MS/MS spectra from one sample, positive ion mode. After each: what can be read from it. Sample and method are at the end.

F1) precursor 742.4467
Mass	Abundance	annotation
70.064	31	C4H8N+
86.096	16	C5H12N+
127.086	17	C6H11N2O+
155.081	38	C7H11N2O2+
183.148	68	C10H19N2O+
211.143	63	C11H19N2O2+
233.128	33	C13H17N2O2+
284.139	16	C16H18N3O2+
376.186	19
742.446	100	precursor
[M+H]+ of C38H59N7O8; a weak lead is CCC(C)C(NC(=O)C1CCCN1C(=O)C(Cc1ccccc1)NC(=O)C1CCCN1C(=O)CN)C(=O)NC(CC(C)C)C(=O)NC(C(=O)O)C(C)C or something close to it. Elutes at 422 s.
Chance of each structure for C38H59N7O8 [M+H]+: CCC(C)C(NC(=O)C(NC(=O)C1CCCN1C(=O)C(Cc1ccccc1)NC(=O)C1CCCN1C(=O)CN)C(C)CC)C(=O)NC(C(=O)O)C(C)C (0.27); CCC(C)C(NC(=O)C1CCCN1C(=O)C(Cc1ccccc1)NC(=O)C1CCCN1C(=O)CN)C(=O)NC(CC(C)C)C(=O)NC(C(=O)O)C(C)C (0.10); something else (0.63)

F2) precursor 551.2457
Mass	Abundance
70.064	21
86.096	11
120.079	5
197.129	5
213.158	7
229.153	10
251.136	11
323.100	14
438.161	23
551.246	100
Small ions: 86.096 C5H12N+, 70.064 C4H8N+. Often a marker: 86.096 (leucine or isoleucine immonium), 70.064 (proline immonium); isomers are possible. Elutes at 431 s.

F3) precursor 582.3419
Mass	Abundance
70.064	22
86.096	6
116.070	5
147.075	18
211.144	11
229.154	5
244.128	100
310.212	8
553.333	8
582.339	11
Small ions: 116.070 C5H10NO2+, 86.096 C5H12N+, 70.064 C4H8N+. Often a marker: 70.064 (proline immonium); isomers are possible. Elutes at 431 s.

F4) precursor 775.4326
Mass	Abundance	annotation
70.064	10	C4H8N+
199.107	12
227.102	36
229.117	11
296.196	20
344.181	100
525.303	12
583.323	17
624.371	50
775.434	51	precursor
Tentative composition C40H60N6NaO8+. This ion alone may not settle the call. Elutes at 437 s.

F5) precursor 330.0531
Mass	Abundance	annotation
111.985	16	C4H2NOS+
144.044	100	C9H6NO+ from *C(=O)c1c[nH]c2ccccc12
187.016	7
330.053	20	precursor
[M+H]+ of C15H11N3O4S, probably Indolokine A3, O=C(O)CNC(=O)c1csc(C(=O)c2c[nH]c3ccccc23)n1. Class: Carboxylic acids and derivatives. Elutes at 441 s.
Chance of each structure for C15H11N3O4S [M+H]+: Indolokine A3, O=C(O)CNC(=O)c1csc(C(=O)c2c[nH]c3ccccc23)n1 (0.74); something else (0.26)

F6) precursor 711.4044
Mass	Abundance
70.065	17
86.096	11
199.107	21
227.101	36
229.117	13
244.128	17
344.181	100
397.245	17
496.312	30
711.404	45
Small ions: 86.096 C5H12N+, 70.065 C4H8N+. Often a marker: 70.065 (proline immonium); isomers are possible. Elutes at 442 s.

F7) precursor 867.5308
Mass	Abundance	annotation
169.133	18	C9H17N2O+
197.128	47	C10H17N2O2+
245.128	10
279.170	8
296.196	63	C15H26N3O3+
360.190	7
376.222	23
395.266	8
473.275	100
867.531	89	precursor
Tentative composition C45H71N8O9+. Elutes at 442 s.

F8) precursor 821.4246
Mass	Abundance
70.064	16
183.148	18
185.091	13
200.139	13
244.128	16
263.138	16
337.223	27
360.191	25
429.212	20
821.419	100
Small ions: 70.064 C4H8N+. Often a marker: 70.064 (proline immonium); isomers are possible. Elutes at 446 s.

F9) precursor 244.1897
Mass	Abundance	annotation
100.075	100	C5H10NO+
102.055	19	C4H8NO2+
120.080	11	C8H10N+
Ion C13H26NO3+, likely [M+H]+ of C13H25NO3; structure open. Elutes at 451 s.

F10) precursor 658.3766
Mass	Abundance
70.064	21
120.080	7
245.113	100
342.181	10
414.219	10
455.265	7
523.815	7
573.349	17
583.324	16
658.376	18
Small ions: 70.064 C4H8N+. Often a marker: 70.064 (proline immonium); isomers are possible. Elutes at 456 s.

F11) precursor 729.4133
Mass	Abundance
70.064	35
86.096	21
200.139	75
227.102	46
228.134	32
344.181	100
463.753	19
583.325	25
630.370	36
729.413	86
Small ions: 86.096 C5H12N+, 70.064 C4H8N+. Often a marker: 86.096 (leucine or isoleucine immonium), 70.064 (proline immonium); isomers are possible. Elutes at 468 s.

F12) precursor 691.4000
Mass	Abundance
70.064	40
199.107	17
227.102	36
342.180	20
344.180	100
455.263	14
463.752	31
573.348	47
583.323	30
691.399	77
Small ions: 70.064 C4H8N+. Often a marker: 70.064 (proline immonium); isomers are possible. Elutes at 473 s.

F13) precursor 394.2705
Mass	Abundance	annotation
275.175	10	C16H23N2O2+
292.202	12	C16H26N3O2+
302.186	25
376.259	100	C21H34N3O3+ (loss of H2O)
Ion C21H36N3O4+, likely [M+H]+ of C21H35N3O4; structure open. Elutes at 573 s.
Chance of each structure for C21H35N3O4 [M+H]+: CC(C)(C)C(=O)NCC1OC(Cc2cc(CN3CCCCC3)on2)CCC1O (in silico) (0.10); something else (0.90)

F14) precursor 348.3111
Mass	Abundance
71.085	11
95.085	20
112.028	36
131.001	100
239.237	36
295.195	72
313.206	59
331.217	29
Composition C19H42NO4+; not identified further. Much of the strong signal is not assigned to this ion. Elutes at 880 s.

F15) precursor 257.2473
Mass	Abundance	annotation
71.086	7	C5H11+
89.060	16
103.076	17	C5H11O2+
117.091	7	C6H13O2+
173.153	4	C10H21O2+ (loss of C6H12)
257.248	100	precursor
[M+H]+ of C16H32O2; a weak lead is Ethyl myristate, CCCCCCCCCCCCCC(=O)OCC or something close to it. Elutes at 951 s.
Chance of each structure for C16H32O2 [M+H]+: Ethyl myristate, CCCCCCCCCCCCCC(=O)OCC (0.36); Palmitic acid, CCCCCCCCCCCCCCCC(=O)O (0.06); something else (0.58)

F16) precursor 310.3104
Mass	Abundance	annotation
69.070	9	C5H9+
83.086	17	C6H11+
95.086	11	C7H11+
97.101	10	C7H13+
109.101	8	C8H13+
114.092	9	C6H12NO+
125.097	5	C8H13O+
293.284	15	C20H37O+ (loss of NH3)
310.311	100	precursor
Ion C20H40NO+, likely [M+H]+ of C20H39NO; structure open. Elutes at 985 s.

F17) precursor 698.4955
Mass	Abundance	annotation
81.070	4	C6H9+
85.101	6	C6H13+
95.085	8	C7H11+
111.044	11	C6H7O2+
119.085	100	C9H11+
129.055	6	C6H9O3+
135.080	16	C9H11O+
413.327	19	C24H45O5+
547.399	29	C33H55O6+
681.473	19	C42H65O7+ (loss of NH3)
Tentative composition C42H68NO7+. Elutes at 1194 s.
Chance of each structure for C42H64O7 [M+NH4]+: CCCCCCCCCCCCCCCCCC(=O)OCC(O)C1OC(c2ccc(C)c(C)c2)OC2COC(c3ccc(C)c(C)c3)OC21 (0.33); something else (0.67)

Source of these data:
Species: Burkholderia cenocepacia
MS platform: impact II
Study design: Three clinical Burkholderia cenocepacia strains were grown in synthetic cystic fibrosis sputum medium (SCFM2) and LB, with or without trimethoprim, and harvested at 24 and 48 h. The study compares secondary metabolite production across medium, antibiotic and strain.
Extract: C18 solid-phase extraction
Strain: K56-2
Time: 48 h
Treatment: vehicle (DMSO)
Medium: LB
Study: Burkholderia trimethoprim SCFM2vsLB
Keywords: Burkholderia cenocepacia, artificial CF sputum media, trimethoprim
